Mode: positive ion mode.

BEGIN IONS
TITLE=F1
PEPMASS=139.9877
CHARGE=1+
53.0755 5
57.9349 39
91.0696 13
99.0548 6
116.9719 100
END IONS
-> Reads as inorganic or metal-containing ion. RT 5.4 min.

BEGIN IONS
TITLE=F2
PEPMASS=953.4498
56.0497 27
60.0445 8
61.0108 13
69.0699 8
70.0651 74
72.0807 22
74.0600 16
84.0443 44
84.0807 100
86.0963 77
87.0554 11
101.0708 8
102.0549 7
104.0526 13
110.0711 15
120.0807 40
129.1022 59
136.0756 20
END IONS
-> Low-mass fragments fit 136.0756 C8H10NO+, 129.1022 C6H13N2O+, 120.0807 C8H10N+, 110.0711 C5H8N3+, 102.0549 C4H8NO2+, 101.0708 C4H9N2O+, 87.0554 C3H7N2O+, 86.0963 C5H12N+, 84.0807 C5H10N+, 84.0443 C4H6NO+, 74.0600 C3H8NO+, 72.0807 C4H10N+, 70.0651 C4H8N+, 69.0699 C5H9+, 60.0445 C2H6NO+, 56.0497 C3H6N+. Formula: undetermined. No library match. RT 5.5 min.

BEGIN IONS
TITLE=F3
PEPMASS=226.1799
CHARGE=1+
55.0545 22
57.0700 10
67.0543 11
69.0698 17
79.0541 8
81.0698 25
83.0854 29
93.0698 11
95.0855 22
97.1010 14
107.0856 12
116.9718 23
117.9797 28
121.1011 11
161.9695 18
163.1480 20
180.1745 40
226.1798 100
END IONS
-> Best ion formula, uncertain: C13H24NO2+. RT 5.5 min.
Peak formulas, by exact mass: 55.0545 C4H7+ (C9H17NO2 lost) | 57.0700 C4H9+ (C9H15NO2 lost) | 67.0543 C5H7+ (C8H17NO2 lost) | 69.0698 C5H9+ (C8H15NO2 lost) | 79.0541 C6H7+ (C7H17NO2 lost) | 81.0698 C6H9+ (C7H15NO2 lost) | 83.0854 C6H11+ (C7H13NO2 lost) | 93.0698 C7H9+ (C6H15NO2 lost) | 95.0855 C7H11+ (C6H13NO2 lost) | 97.1010 C7H13+ (C6H11NO2 lost) | 107.0856 C8H11+ (C5H13NO2 lost) | 121.1011 C9H13+ (C4H11NO2 lost) | 163.1480 C12H19+ (CH5NO2 lost) | 180.1745 C12H22N+ (CH2O2 lost) | 226.1798 precursor
Possible structures for C13H25NO3 [M+H-H2O]+ (probability): 13-amino-13-oxotridecanoic acid, NC(=O)CCCCCCCCCCCC(=O)O (in silico): 11% | something else: 89%

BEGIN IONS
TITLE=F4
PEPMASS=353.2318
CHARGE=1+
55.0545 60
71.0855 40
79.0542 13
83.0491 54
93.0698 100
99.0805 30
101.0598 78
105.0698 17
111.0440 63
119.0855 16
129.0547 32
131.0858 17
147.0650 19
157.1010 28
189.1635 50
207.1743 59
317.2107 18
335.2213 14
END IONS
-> [M+H]+ of C20H32O5; a weak lead is PGI2, CCCCCC(O)C=CC1C(O)CC2OC(=CCCCC(=O)O)CC21 or something close to it. RT 5.5 min.
Peak formulas, by exact mass: 55.0545 C4H7+ | 71.0855 C5H11+ | 79.0542 C6H7+ | 83.0491 C5H7O+ | 93.0698 C7H9+ | 99.0805 C6H11O+ | 101.0598 C5H9O2+ | 105.0698 C8H9+ | 111.0440 C6H7O2+ | 119.0855 C9H11+ | 129.0547 C6H9O3+ | 131.0858 C10H11+ | 147.0650 C6H11O4+ | 157.1010 C12H13+ (C8H20O5 lost) | 189.1635 C14H21+ (C6H12O5 lost) | 207.1743 C14H23O+ (C6H10O4 lost) | 317.2107 C20H29O3+ (2 H2O lost) | 335.2213 C20H31O4+ (H2O lost)
Possible structures (probability): 6-keto-PGF1a, CCCCCC(O)C=CC1C(O)CC(O)C1CC(=O)CCCCC(=O)O as [M+H-H2O]+: 30% | PGI2, CCCCCC(O)C=CC1C(O)CC2OC(=CCCCC(=O)O)CC21 as [M+H]+: 19% | something else: 51%

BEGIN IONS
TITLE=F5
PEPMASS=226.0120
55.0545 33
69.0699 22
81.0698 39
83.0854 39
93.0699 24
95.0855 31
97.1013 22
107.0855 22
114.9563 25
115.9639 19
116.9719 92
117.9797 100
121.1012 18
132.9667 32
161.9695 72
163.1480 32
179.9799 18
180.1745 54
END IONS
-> Reads as inorganic or metal-containing ion. This scan alone may not settle the call. RT 5.5 min.

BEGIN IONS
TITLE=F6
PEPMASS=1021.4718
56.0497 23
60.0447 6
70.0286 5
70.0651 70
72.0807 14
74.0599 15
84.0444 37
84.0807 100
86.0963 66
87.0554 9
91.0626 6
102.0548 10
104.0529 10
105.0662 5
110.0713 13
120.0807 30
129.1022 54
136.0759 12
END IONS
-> Low-mass fragments fit 136.0759 C8H10NO+, 129.1022 C6H13N2O+, 120.0807 C8H10N+, 110.0713 C5H8N3+, 105.0662 C3H9N2O2+, 102.0548 C4H8NO2+, 87.0554 C3H7N2O+, 86.0963 C5H12N+, 84.0807 C5H10N+, 84.0444 C4H6NO+, 74.0599 C3H8NO+, 72.0807 C4H10N+, 70.0651 C4H8N+, 70.0286 C3H4NO+, 60.0447 C2H6NO+, 56.0497 C3H6N+. Formula: undetermined. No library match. RT 5.5 min.

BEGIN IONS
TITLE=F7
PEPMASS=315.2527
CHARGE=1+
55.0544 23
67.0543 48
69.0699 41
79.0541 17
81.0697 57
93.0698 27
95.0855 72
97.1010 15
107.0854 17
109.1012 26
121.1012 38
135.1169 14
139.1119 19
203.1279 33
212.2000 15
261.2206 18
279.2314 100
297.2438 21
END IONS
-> A weak lead: FA 18:1;O2, C18H34O4, [M+H]+. RT 5.5 min.
Peak formulas, by exact mass: 55.0544 C4H7+ | 67.0543 C5H7+ | 69.0699 C5H9+ | 79.0541 C6H7+ | 81.0697 C6H9+ | 93.0698 C7H9+ | 95.0855 C7H11+ | 97.1010 C7H13+ | 107.0854 C8H11+ | 109.1012 C8H13+ | 121.1012 C9H13+ (C9H22O4 lost) | 135.1169 C10H15+ (C8H20O4 lost) | 139.1119 C9H15O+ (C9H20O3 lost) | 203.1279 C10H19O4+ (C8H16 lost) | 261.2206 C18H29O+ (3 H2O lost) | 279.2314 C18H31O2+ (2 H2O lost)

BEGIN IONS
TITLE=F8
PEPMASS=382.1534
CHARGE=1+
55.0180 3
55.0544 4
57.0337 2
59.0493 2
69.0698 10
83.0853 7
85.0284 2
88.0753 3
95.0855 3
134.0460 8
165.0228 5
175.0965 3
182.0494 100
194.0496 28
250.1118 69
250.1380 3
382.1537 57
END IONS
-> Likely CSc1nc(NCC=C(C)C)c2ncn(C3OC(CO)C(O)C3O)c2n1 (C16H23N5O4S, [M+H]+). Class: Purine nucleosides. RT 5.5 min.
Peak formulas, by exact mass: 55.0544 C4H7+ (piece *C=C(C)C) | 69.0698 C5H9+ (piece *CC=C(C)C) | 83.0853 C6H11+ | 134.0460 C5H4N5+ | 165.0228 C6H5N4S+ | 182.0494 C6H8N5S+ | 194.0496 C7H8N5S+ (C9H16O4 lost) | 250.1118 C11H16N5S+ (piece *n1cnc2c(NCC=C(C)C)nc(SC)nc21) | 382.1537 precursor
Possible structures for C16H23N5O4S [M+H]+ (probability): CSc1nc(NCC=C(C)C)c2ncn(C3OC(CO)C(O)C3O)c2n1: 77% | something else: 23%

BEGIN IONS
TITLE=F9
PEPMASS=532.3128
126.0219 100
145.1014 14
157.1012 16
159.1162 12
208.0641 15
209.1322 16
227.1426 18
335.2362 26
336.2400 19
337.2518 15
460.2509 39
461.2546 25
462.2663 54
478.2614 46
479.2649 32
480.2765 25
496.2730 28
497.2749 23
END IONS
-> C26H47N2O7S+; most likely C26H43NO7S as [M+NH4]+. No structure assigned. Class: Steroids and steroid derivatives. What was isolated is the M+1 isotope of that ion. RT 5.5 min.

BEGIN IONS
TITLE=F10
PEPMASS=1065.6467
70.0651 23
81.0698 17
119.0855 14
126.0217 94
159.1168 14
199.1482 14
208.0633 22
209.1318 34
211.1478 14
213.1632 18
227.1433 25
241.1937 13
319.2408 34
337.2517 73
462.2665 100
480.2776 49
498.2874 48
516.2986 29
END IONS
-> Low-mass fragments fit 159.1168 C12H15+, 119.0855 C9H11+, 81.0698 C6H9+, 70.0651 C4H8N+. Formula: undetermined. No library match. RT 5.6 min.

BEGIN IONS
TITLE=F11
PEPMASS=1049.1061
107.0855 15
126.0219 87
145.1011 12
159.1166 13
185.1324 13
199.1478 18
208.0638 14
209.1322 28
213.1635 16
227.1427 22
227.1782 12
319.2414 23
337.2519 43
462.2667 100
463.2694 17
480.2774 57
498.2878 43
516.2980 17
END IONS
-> Low-mass fragments fit 159.1166 C12H15+, 145.1011 C11H13+, 107.0855 C8H11+. Formula: undetermined. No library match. RT 5.6 min.

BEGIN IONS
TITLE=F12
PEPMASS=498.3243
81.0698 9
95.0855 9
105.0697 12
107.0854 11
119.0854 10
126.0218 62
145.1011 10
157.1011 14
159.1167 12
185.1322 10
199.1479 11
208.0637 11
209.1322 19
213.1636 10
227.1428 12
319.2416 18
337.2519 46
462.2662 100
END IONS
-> Best ion formula, uncertain: C27H48NO5S+. RT 5.6 min.
Peak formulas, by exact mass: 81.0698 C6H9+ | 95.0855 C7H11+ | 105.0697 C8H9+ | 107.0854 C8H11+ | 119.0854 C9H11+ | 126.0218 C2H8NO3S+ | 145.1011 C11H13+ | 157.1011 C12H13+ | 159.1167 C12H15+ | 185.1322 C14H17+ | 199.1479 C15H19+ | 208.0637 C7H14NO4S+ | 209.1322 C16H17+ | 213.1636 C16H21+ | 227.1428 C16H19O+ | 319.2416 C24H31+ (C3H17NO5S lost) | 337.2519 C24H33O+ (C3H15NO4S lost)
Possible structures for C27H47NO5S [M+H]+ (probability): CC(CCC(=O)NCCS(=O)(=O)O)C1CCC2C3CC(C)C4CC(O)CCC4(C)C3CCC12C: 5% | CC1CCC2(C)C(C1)CC(O)C1C2CCC2(C)C(C(C)CCC(=O)NCCS(=O)(=O)O)CCC12: 4% | COC1CCC2(C)C(CCC3C2CCC2(C)C(C(C)CCC(=O)NCCS(=O)(=O)O)CCC32)C1 (in silico): 4% | CC1CC2CC(O)CCC2(C)C2CCC3(C)C(C(C)CCC(=O)NCCS(=O)(=O)O)CCC3C12 (in silico): 4% | CC(CCC(=O)NCCS(=O)(=O)O)C1CCC2C1(C)CCC1C3(C)CCCCC3CC(O)C12C: 4% | something else: 79%

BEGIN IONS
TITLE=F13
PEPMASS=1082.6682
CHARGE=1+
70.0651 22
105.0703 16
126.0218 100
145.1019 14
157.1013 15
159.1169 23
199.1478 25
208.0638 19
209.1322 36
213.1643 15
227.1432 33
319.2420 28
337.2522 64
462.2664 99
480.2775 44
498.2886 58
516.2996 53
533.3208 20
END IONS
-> Low-mass fragments fit 159.1169 C12H15+, 157.1013 C12H13+, 105.0703 C8H9+, 70.0651 C4H8N+. Formula: undetermined. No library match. RT 5.6 min.

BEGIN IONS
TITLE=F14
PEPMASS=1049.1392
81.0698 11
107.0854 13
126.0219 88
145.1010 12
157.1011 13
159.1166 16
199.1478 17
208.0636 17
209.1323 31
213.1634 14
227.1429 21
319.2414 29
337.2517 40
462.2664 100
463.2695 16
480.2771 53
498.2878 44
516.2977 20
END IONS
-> Low-mass fragments fit 159.1166 C12H15+, 157.1011 C12H13+, 145.1010 C11H13+, 107.0854 C8H11+, 81.0698 C6H9+. Formula: undetermined. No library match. RT 5.6 min.

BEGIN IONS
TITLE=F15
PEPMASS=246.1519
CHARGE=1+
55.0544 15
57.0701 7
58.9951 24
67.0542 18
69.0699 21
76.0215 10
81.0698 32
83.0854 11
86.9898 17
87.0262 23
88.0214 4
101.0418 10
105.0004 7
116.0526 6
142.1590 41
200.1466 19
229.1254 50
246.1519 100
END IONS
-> Likely 2-octyl-1,3-thiazolidine-4-carboxylic acid, CCCCCCCCC1NC(C(=O)O)CS1 (C12H23NO2S, [M+H]+). RT 5.7 min.
Peak formulas, by exact mass: 55.0544 C4H7+ (C8H17NO2S lost) | 57.0701 C4H9+ (piece *CCCC) | 58.9951 C2H3S+ (C10H21NO2 lost) | 67.0542 C5H7+ (C7H17NO2S lost) | 69.0699 C5H9+ (C7H15NO2S lost) | 76.0215 C2H6NS+ (C10H18O2 lost) | 81.0698 C6H9+ (C6H15NO2S lost) | 83.0854 C6H11+ (C6H13NO2S lost) | 86.9898 C3H3OS+ (C9H21NO lost) | 87.0262 C4H7S+ (C8H17NO2 lost) | 88.0214 C3H6NS+ (C9H18O2 lost) | 101.0418 C5H9S+ (C7H15NO2 lost) | 105.0004 C3H5O2S+ (C9H19N lost) | 116.0526 C5H10NS+ (C7H14O2 lost) | 142.1590 C9H20N+ (C3H4O2S lost) | 200.1466 C11H22NS+ (CH2O2 lost) | 229.1254 C12H21O2S+ (NH3 lost) | 246.1519 precursor
Possible structures for C12H23NO2S [M+H]+ (probability): 2-octyl-1,3-thiazolidine-4-carboxylic acid, CCCCCCCCC1NC(C(=O)O)CS1: 70% | something else: 30%

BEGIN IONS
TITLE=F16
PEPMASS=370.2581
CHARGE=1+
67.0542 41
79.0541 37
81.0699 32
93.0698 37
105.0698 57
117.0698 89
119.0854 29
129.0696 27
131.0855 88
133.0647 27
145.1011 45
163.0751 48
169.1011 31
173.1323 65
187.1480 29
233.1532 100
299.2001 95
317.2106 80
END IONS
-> The ion is C20H36NO5+. Class: Fatty Acyls. RT 5.8 min.
Peak formulas, by exact mass: 67.0542 C5H7+ | 79.0541 C6H7+ | 81.0699 C6H9+ | 93.0698 C7H9+ | 105.0698 C8H9+ | 117.0698 C9H9+ | 119.0854 C9H11+ | 129.0696 C10H9+ | 131.0855 C10H11+ | 133.0647 C9H9O+ | 145.1011 C11H13+ | 163.0751 C10H11O2+ | 169.1011 C13H13+ | 173.1323 C13H17+ (C7H19NO5 lost) | 187.1480 C14H19+ (C6H17NO5 lost) | 299.2001 C20H27O2+ (H9NO3 lost) | 317.2106 C20H29O3+ (2 H2O + NH3 lost)

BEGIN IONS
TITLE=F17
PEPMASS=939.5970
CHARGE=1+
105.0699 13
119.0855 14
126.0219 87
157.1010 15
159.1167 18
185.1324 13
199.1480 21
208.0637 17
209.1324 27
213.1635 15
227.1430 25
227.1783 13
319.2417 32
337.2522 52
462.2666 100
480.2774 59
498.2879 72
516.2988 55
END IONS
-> Low-mass fragments fit 159.1167 C12H15+, 157.1010 C12H13+, 119.0855 C9H11+, 105.0699 C8H9+. Formula: undetermined. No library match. RT 5.8 min.

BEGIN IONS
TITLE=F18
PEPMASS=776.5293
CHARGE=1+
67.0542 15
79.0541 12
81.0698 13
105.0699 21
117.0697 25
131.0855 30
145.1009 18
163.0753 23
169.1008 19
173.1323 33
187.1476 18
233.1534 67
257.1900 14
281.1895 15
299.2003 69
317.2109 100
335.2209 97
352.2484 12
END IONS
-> Low-mass fragments fit 173.1323 C13H17+, 169.1008 C13H13+, 145.1009 C11H13+, 131.0855 C10H11+, 117.0697 C9H9+, 105.0699 C8H9+, 81.0698 C6H9+, 79.0541 C6H7+, 67.0542 C5H7+. Formula: undetermined. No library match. RT 5.8 min.

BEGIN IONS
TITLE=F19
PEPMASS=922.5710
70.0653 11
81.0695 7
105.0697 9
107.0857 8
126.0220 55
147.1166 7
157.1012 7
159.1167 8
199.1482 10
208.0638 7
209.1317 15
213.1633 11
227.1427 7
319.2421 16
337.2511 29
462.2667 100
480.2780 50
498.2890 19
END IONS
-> Low-mass fragments fit 159.1167 C12H15+, 157.1012 C12H13+, 147.1166 C11H15+, 107.0857 C8H11+, 105.0697 C8H9+, 81.0695 C6H9+, 70.0653 C4H8N+. Formula: undetermined. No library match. RT 5.8 min.

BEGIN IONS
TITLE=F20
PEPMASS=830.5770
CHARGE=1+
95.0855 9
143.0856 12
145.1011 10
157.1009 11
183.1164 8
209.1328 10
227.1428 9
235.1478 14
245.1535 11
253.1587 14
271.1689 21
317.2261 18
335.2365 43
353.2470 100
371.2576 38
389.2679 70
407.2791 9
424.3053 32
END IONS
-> [2M+NH4]+ of C24H38O5; probably 3-Dehydrocholic acid, CC(CCC(=O)O)C1CCC2C3C(O)CC4CC(=O)CCC4(C)C3CC(O)C12C or a near isomer. Class: Steroids and steroid derivatives. This ion alone may not settle the call. RT 5.8 min.
Peak formulas, by exact mass: 95.0855 C7H11+ | 143.0856 C11H11+ | 145.1011 C11H13+ | 157.1009 C12H13+ | 183.1164 C14H15+ | 209.1328 C16H17+ | 227.1428 C16H19O+ | 235.1478 C18H19+ | 245.1535 C16H21O2+ | 253.1587 C18H21O+ | 271.1689 C18H23O2+ | 317.2261 C24H29+ | 335.2365 C24H31O+ | 353.2470 C24H33O2+ | 371.2576 C24H35O3+ | 389.2679 C24H37O4+ | 407.2791 C24H39O5+ | 424.3053 C24H42NO5+

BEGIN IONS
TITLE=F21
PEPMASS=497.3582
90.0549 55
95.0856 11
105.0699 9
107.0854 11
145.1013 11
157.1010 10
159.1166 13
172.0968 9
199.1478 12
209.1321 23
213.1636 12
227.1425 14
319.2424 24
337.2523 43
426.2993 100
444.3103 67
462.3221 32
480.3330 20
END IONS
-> [M+NH4]+ of C27H45NO6; a weak lead is CC(CCC(=O)NCCC(=O)O)C1CCC2C3C(O)CC4CC(O)CCC4(C)C3CC(O)C12C or something close to it. Class: Steroids and steroid derivatives. RT 5.8 min.
Peak formulas, by exact mass: 90.0549 C3H8NO2+ | 95.0856 C7H11+ | 105.0699 C8H9+ | 107.0854 C8H11+ | 145.1013 C11H13+ | 157.1010 C12H13+ | 159.1166 C12H15+ | 172.0968 C8H14NO3+ | 199.1478 C15H19+ | 209.1321 C16H17+ | 213.1636 C16H21+ | 227.1425 C16H19O+ | 319.2424 C24H31+ (C3H18N2O6 lost) | 337.2523 C24H33O+ (C3H16N2O5 lost) | 426.2993 C27H40NO3+ (H9NO3 lost) | 444.3103 C27H42NO4+ (2 H2O + NH3 lost) | 462.3221 C27H44NO5+ (H2O + NH3 lost) | 480.3330 C27H46NO6+ (NH3 lost)

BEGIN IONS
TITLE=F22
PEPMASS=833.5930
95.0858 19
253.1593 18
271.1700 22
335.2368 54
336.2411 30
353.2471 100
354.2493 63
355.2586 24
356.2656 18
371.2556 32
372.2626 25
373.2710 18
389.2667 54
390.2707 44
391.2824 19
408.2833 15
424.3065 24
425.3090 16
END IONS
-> Best ion formula, uncertain: C48H82NO10+. What was isolated is the M+1 isotope of that ion. RT 5.8 min.

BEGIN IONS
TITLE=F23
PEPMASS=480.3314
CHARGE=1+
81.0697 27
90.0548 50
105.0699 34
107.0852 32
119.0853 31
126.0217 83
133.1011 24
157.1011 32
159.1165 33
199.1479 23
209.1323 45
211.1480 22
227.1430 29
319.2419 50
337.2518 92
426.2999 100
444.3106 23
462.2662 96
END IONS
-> [M+H]+ of C27H45NO6; probably Ala-CA, CC(NC(=O)CCC(C)C1CCC2C3C(O)CC4CC(O)CCC4(C)C3CC(O)C12C)C(=O)O or a near isomer. Class: Steroids and steroid derivatives. RT 5.8 min.
Peak formulas, by exact mass: 81.0697 C6H9+ | 90.0548 C3H8NO2+ | 105.0699 C8H9+ | 107.0852 C8H11+ | 119.0853 C9H11+ | 133.1011 C10H13+ | 157.1011 C12H13+ | 159.1165 C12H15+ | 199.1479 C15H19+ | 209.1323 C16H17+ | 211.1480 C16H19+ | 227.1430 C16H19O+ | 319.2419 C24H31+ (C3H15NO6 lost) | 337.2518 C24H33O+ (C3H13NO5 lost) | 426.2999 C27H40NO3+ (3 H2O lost) | 444.3106 C27H42NO4+ (2 H2O lost)

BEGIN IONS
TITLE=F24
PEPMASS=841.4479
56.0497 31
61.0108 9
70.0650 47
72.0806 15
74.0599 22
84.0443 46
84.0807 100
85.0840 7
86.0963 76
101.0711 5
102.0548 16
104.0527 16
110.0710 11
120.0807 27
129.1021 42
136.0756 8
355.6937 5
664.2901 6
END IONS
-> Low-mass fragments fit 136.0756 C8H10NO+, 129.1021 C6H13N2O+, 120.0807 C8H10N+, 110.0710 C5H8N3+, 102.0548 C4H8NO2+, 101.0711 C4H9N2O+, 86.0963 C5H12N+, 84.0807 C5H10N+, 84.0443 C4H6NO+, 74.0599 C3H8NO+, 72.0806 C4H10N+, 70.0650 C4H8N+, 56.0497 C3H6N+. Formula: undetermined. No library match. RT 6.0 min.

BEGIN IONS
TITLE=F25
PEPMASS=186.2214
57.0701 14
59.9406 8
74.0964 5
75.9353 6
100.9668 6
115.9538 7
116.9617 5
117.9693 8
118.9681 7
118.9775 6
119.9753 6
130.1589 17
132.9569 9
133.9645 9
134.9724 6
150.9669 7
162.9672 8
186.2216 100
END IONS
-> The ion is C12H28N+. RT 6.1 min.

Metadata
Sample origin: Mus musculus
Acquired on: Q Exactive
Study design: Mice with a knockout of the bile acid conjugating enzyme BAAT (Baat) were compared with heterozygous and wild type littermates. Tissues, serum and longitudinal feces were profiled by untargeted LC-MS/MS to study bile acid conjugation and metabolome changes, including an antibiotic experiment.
Extract: 70% methanol
Material: ileum
Genotype: wild type
Title: BAAT knockout mouse metabolome
